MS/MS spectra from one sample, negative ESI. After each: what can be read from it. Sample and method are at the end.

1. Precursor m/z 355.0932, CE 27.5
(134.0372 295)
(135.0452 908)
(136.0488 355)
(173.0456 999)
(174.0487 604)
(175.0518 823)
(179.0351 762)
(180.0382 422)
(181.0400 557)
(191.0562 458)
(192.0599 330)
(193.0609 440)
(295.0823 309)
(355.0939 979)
Unassigned.

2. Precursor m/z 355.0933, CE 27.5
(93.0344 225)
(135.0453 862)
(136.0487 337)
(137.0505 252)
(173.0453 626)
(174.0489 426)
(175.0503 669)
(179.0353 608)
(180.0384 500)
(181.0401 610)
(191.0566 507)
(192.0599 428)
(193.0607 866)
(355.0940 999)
By mass alone: 93.0344 C6H5O-.

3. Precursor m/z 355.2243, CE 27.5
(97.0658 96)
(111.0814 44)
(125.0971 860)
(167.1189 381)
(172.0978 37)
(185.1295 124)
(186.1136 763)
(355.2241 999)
Formula candidates: C18H31N2O5-, score 0.83. The first would be C18H32N2O5 as [M-H]-. If C18H31N2O5-: fragment formulas: 186.1136 C9H16NO3-, 185.1295 C9H17N2O2-, 172.0978 C8H14NO3-, 167.1189 C9H15N2O-, 125.0971 C8H13O-, 111.0814 C7H11O-, 97.0658 C6H9O-.

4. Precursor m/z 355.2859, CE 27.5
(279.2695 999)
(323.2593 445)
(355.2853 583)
C21H39O4-; most likely C21H40O4 as [M-H]-. No structure assigned. Class: Fatty Acyls.
Peak assignments: 355.2853 C21H39O4- precursor; 323.2593 C20H35O3- (loss of CH4O); 279.2695 C19H35O- (loss of C2H4O3)
Possible structures for C21H40O4 [M-H]- (probability): 0.37 20-methoxy-20-oxoicosanoic acid, COC(=O)CCCCCCCCCCCCCCCCCCC(=O)O; 0.08 2-hexyl-13-methoxy-12-methyl-13-oxotridecanoic acid, CCCCCCC(CCCCCCCCCC(C)C(=O)OC)C(=O)O; 0.06 11-methoxy-10-methyl-2-octyl-11-oxoundecanoic acid, CCCCCCCCC(CCCCCCCC(C)C(=O)OC)C(=O)O; 0.05 2-(8-methoxy-7-methyl-8-oxooctyl)undecanoic acid, CCCCCCCCCC(CCCCCCC(C)C(=O)OC)C(=O)O; 0.44 none of these

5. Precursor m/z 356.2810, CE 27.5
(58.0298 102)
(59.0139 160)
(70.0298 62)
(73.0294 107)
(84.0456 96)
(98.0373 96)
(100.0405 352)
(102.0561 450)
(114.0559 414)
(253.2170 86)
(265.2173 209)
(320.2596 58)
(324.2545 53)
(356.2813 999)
A weak lead: Cer 20:1;O3, C20H39NO4, [M-H]-.
Peak assignments: 356.2813 C20H38NO4- precursor; 324.2545 C19H34NO3- (loss of CH4O); 320.2596 C20H34NO2- (loss of 2 H2O); 265.2173 C17H29O2- (loss of C3H9NO2); 253.2170 C16H29O2-; 114.0559 C5H8NO2-; 102.0561 C4H8NO2-; 100.0405 C4H6NO2-; 84.0456 C4H6NO-; 73.0294 C3H5O2-; 70.0298 C3H4NO-; 59.0139 C2H3O2-; 58.0298 C2H4NO-

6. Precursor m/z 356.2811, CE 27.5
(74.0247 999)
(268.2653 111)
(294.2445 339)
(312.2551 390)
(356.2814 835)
[M-H]- of C20H39NO4; probably Thr-C16:0, CCCCCCCCCCCCCCCC(=O)NC(C(=O)O)C(C)O or a near isomer. Class: Carboxylic acids and derivatives.
Peak assignments: 356.2814 C20H38NO4- precursor; 312.2551 C18H34NO3- (loss of C2H4O); 294.2445 C18H32NO2- (loss of C2H6O2); 268.2653 C17H34NO- (loss of C3H4O3); 74.0247 C2H4NO2-
Possible structures for C20H39NO4 [M-H]- (probability): 0.83 Thr-C16:0, CCCCCCCCCCCCCCCC(=O)NC(C(=O)O)C(C)O; 0.17 none of these

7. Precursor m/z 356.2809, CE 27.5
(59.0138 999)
C20H38NO4-; most likely C20H39NO4 as [M-H]-. No structure assigned.
Peak assignments: 59.0138 C2H3O2-
Possible structures for C20H39NO4 [M-H]- (probability): 0.06 2-[2-(dioctylamino)-2-oxoethoxy]acetic acid, CCCCCCCCN(CCCCCCCC)C(=O)COCC(=O)O; 0.94 none of these

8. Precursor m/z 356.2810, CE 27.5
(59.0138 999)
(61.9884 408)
The ion is C20H38NO4-.
Peak assignments: 59.0138 C2H3O2-

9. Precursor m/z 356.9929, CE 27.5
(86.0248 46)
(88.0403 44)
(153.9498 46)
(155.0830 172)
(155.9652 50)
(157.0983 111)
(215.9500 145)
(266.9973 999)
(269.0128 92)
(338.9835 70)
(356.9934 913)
By mass alone: 155.0830 C7H11N2O2-.

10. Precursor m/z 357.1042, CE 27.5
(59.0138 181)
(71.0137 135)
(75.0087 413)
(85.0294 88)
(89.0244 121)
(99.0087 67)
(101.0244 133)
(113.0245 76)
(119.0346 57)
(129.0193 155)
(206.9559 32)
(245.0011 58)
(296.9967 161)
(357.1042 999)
[M-H]- of C12H22O12; probably Lactobionic acid, O=C(O)C(O)C(O)C(OC1OC(CO)C(O)C(O)C1O)C(O)CO or a near isomer.
Peak assignments: 357.1042 C12H21O12- precursor; 129.0193 C5H5O4-; 119.0346 C4H7O4-; 113.0245 C5H5O3-; 101.0244 C4H5O3-; 99.0087 C4H3O3-; 89.0244 C3H5O3-; 85.0294 C4H5O2-; 75.0087 C2H3O3-; 71.0137 C3H3O2-; 59.0138 C2H3O2-
Possible structures for C12H22O12 [M-H]- (probability): 0.37 Lactobionic acid, O=C(O)C(O)C(O)C(OC1OC(CO)C(O)C(O)C1O)C(O)CO; 0.15 melibionic acid, O=C(O)C(O)C(O)C(O)C(O)COC1OC(CO)C(O)C(O)C1O; 0.07 O=C(O)C(O)C(O)C(O)(C(O)CO)C1OC(CO)C(O)C(O)C1O; 0.41 none of these

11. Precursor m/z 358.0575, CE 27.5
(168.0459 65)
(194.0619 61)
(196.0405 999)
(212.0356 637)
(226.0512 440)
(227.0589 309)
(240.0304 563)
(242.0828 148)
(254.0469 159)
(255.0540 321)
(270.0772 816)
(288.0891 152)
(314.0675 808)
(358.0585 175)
C17H12NO8-; most likely C17H13NO8 as [M-H]-. No structure assigned.
Peak assignments: 358.0585 C17H12NO8- precursor; 314.0675 C16H12NO6- (loss of CO2); 270.0772 C15H12NO4- (loss of C2O4); 255.0540 C14H9NO4-•; 254.0469 C14H8NO4-; 242.0828 C14H12NO3-; 227.0589 C13H9NO3-•; 226.0512 C13H8NO3-; 194.0619 C13H8NO-; 168.0459 C11H6NO-

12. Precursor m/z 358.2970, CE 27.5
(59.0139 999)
C20H40NO4-; most likely C20H41NO4 as [M-H]-. No structure assigned.
Peak assignments: 59.0139 C2H3O2-

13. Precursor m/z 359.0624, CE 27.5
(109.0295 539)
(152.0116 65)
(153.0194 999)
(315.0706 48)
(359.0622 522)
C14H15O11-; most likely C14H16O11 as [M-H]-. No structure assigned.
Peak assignments: 359.0622 C14H15O11- precursor; 153.0194 C7H5O4-; 109.0295 C6H5O2-

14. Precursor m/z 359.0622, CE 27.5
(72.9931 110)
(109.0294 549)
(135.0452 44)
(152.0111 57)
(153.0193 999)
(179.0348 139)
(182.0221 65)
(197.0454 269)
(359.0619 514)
C14H15O11-; most likely C14H16O11 as [M-H]-. No structure assigned.
Peak assignments: 359.0619 C14H15O11- precursor; 197.0454 C9H9O5-; 179.0348 C9H7O4-; 153.0193 C7H5O4-; 135.0452 C8H7O2-; 109.0294 C6H5O2-; 72.9931 C2HO3-

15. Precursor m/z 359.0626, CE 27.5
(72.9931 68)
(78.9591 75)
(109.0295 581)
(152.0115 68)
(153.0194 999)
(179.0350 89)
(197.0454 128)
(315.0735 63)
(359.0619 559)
C14H15O11-; most likely C14H16O11 as [M-H]-. No structure assigned.
Peak assignments: 359.0619 C14H15O11- precursor; 315.0735 C13H15O9- (loss of CO2); 197.0454 C9H9O5-; 179.0350 C9H7O4-; 153.0194 C7H5O4-; 109.0295 C6H5O2-; 72.9931 C2HO3-

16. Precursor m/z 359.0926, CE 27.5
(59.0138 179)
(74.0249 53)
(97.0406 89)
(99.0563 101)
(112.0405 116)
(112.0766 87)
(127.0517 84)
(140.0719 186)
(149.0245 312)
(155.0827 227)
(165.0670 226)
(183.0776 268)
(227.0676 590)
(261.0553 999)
By mass alone: 155.0827 C7H11N2O2-, 140.0719 C7H10NO2-, 127.0517 C5H7N2O2-, 112.0766 C6H10NO-, 112.0405 C5H6NO2-, 99.0563 C4H7N2O-, 97.0406 C4H5N2O-, 74.0249 C2H4NO2-, 59.0138 C2H3O2-. Formula candidates: C14H19N2O7S-, score 0.33.

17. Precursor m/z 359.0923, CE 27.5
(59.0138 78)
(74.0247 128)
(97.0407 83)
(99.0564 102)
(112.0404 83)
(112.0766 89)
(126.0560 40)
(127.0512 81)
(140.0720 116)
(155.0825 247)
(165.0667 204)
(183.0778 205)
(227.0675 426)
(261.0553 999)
By mass alone: 155.0825 C7H11N2O2-, 140.0720 C7H10NO2-, 127.0512 C5H7N2O2-, 112.0766 C6H10NO-, 112.0404 C5H6NO2-, 99.0564 C4H7N2O-, 97.0407 C4H5N2O-, 74.0247 C2H4NO2-, 59.0138 C2H3O2-. Formula candidates: C14H19N2O7S-, score 0.42.

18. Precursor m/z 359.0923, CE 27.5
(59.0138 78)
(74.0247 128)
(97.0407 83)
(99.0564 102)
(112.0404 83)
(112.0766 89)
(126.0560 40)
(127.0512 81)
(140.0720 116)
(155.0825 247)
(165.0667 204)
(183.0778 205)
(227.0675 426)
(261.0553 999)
By mass alone: 155.0825 C7H11N2O2-, 140.0720 C7H10NO2-, 127.0512 C5H7N2O2-, 112.0766 C6H10NO-, 112.0404 C5H6NO2-, 99.0564 C4H7N2O-, 97.0407 C4H5N2O-, 74.0247 C2H4NO2-, 59.0138 C2H3O2-. Formula candidates: C14H19N2O7S-, score 0.42.

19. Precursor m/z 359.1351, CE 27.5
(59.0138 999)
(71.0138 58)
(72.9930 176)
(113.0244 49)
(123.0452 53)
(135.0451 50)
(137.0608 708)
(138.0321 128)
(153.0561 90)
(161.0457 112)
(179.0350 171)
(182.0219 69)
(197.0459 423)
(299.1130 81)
[M+CH3COO]- of C14H20O7; a weak lead is OCCc1ccc(OC2OC(CO)C(O)C(O)C2O)cc1 or something close to it.
Peak assignments: 299.1130 C14H19O7- (loss of C2H4O2); 197.0459 C9H9O5-; 179.0350 C9H7O4-; 161.0457 C6H9O5-; 153.0561 C8H9O3-; 138.0321 C7H6O3-•; 137.0608 C8H9O2-; 135.0451 C8H7O2-; 123.0452 C7H7O2-; 113.0244 C5H5O3-; 72.9930 C2HO3-; 71.0138 C3H3O2-; 59.0138 C2H3O2-
Possible structures for C14H20O7 [M+CH3COO]- (probability): 0.64 OCCc1ccc(OC2OC(CO)C(O)C(O)C2O)cc1; 0.36 none of these

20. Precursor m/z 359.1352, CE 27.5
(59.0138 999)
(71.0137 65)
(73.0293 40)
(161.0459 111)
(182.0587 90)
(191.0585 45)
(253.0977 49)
[M+CH3COO]- of C14H20O7; probably OCCc1ccc(OC2OC(CO)C(O)C(O)C2O)cc1 or a near isomer. Class: Organooxygen compounds.
Peak assignments: 161.0459 C6H9O5-; 73.0293 C3H5O2-; 71.0137 C3H3O2-; 59.0138 C2H3O2-
Possible structures for C14H20O7 [M+CH3COO]- (probability): 0.76 OCCc1ccc(OC2OC(CO)C(O)C(O)C2O)cc1; 0.24 none of these

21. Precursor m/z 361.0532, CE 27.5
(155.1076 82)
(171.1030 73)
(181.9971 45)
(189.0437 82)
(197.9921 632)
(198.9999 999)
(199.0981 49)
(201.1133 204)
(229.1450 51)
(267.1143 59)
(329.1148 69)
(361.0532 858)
Precursor loses C6H10O5 to 198.9999. Formula candidates: C13H17N2O6S2-, score 0.70. The first would be C13H18N2O6S2 as [M-H]-. If C13H17N2O6S2-: fragments: 201.1133 C10H17O4-, 199.0981 C10H15O4-, 171.1030 C9H15O3-, 155.1076 C9H15O2-.

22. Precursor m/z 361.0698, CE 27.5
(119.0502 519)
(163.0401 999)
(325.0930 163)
[M+Cl]- of C15H18O8; a weak lead is O=C(O)C=Cc1ccccc1OC1OC(CO)C(O)C(O)C1O or something close to it.
Peak assignments: 325.0930 C15H17O8- (loss of HCl); 163.0401 C9H7O3-; 119.0502 C8H7O-
Possible structures for C15H18O8 [M+Cl]- (probability): 0.68 O=C(O)C=Cc1ccccc1OC1OC(CO)C(O)C(O)C1O; 0.08 O=C(O)C=Cc1ccc(OC2OC(CO)C(O)C(O)C2O)cc1; 0.06 O=C(C=Cc1ccccc1O)OC1OC(CO)C(O)C(O)C1O; 0.03 Coumaroyl Hexoside, O=C(C=Cc1ccc(O)cc1)OC1OC(CO)C(O)C(O)C1O; 0.15 none of these

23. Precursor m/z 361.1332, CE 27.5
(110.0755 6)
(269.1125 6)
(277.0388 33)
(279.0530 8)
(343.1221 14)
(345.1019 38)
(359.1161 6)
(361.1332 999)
Precursor loses H2O to 343.1221. Formula candidates: C18H22N2O4P-, score 0.16; C16H25O7S-, score 0.12.

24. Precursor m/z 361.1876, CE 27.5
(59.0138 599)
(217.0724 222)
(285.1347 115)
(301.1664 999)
Precursor loses C2H4O2 to 301.1664. Formula candidates: C17H29O8-, score 0.72. If C17H29O8-: fragments: 301.1664 C15H25O6-, 285.1347 C14H21O6-, 217.0724 C9H13O6-, 59.0138 C2H3O2-.

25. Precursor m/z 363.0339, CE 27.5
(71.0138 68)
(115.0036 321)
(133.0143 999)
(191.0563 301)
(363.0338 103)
Formula candidates: C9H16O13P-, score 0.77; C10H12N4O9P-, score 0.09. The first would be C9H17O13P as [M-H]-. If C9H16O13P-: peaks explained: 191.0563 C7H11O6-, 133.0143 C4H5O5-, 115.0036 C4H3O4-, 71.0138 C3H3O2-.

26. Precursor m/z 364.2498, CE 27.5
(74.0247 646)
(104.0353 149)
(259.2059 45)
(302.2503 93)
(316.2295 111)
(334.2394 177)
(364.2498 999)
A weak lead: FA 18:3 amide of serine, C21H35NO4, [M-H]-.
Peak assignments: 364.2498 C21H34NO4- precursor; 334.2394 C20H32NO3- (loss of CH2O); 316.2295 C20H30NO2- (loss of CH4O2); 302.2503 C20H32NO- (loss of CH2O3); 259.2059 C18H27O-; 104.0353 C3H6NO3-; 74.0247 C2H4NO2-

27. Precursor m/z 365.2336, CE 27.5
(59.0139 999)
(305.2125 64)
C21H33O5-; most likely C21H34O5 as [M-H]-. No structure assigned.
Peak assignments: 305.2125 C19H29O3- (loss of C2H4O2); 59.0139 C2H3O2-

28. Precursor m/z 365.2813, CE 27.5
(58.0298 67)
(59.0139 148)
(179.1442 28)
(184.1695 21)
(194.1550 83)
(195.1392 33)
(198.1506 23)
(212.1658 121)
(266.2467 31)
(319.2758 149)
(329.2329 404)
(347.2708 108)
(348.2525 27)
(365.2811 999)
Best ion formula, uncertain: C21H37N2O3-.
Peak assignments: 365.2811 C21H37N2O3- precursor; 347.2708 C21H35N2O2- (loss of H2O); 319.2758 C20H35N2O- (loss of CH2O2); 212.1658 C12H22NO2-; 198.1506 C11H20NO2-; 195.1392 C12H19O2-; 194.1550 C12H20NO-; 179.1442 C12H19O-; 59.0139 C2H3O2-; 58.0298 C2H4NO-

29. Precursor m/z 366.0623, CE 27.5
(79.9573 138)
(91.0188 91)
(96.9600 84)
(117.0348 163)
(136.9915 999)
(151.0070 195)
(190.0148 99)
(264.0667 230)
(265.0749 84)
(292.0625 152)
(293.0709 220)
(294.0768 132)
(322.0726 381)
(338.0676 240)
The ion is C19H12NO7-.

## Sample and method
Species named by the depositors: Coptis chinensis
Acquired on: Q Exactive
Study: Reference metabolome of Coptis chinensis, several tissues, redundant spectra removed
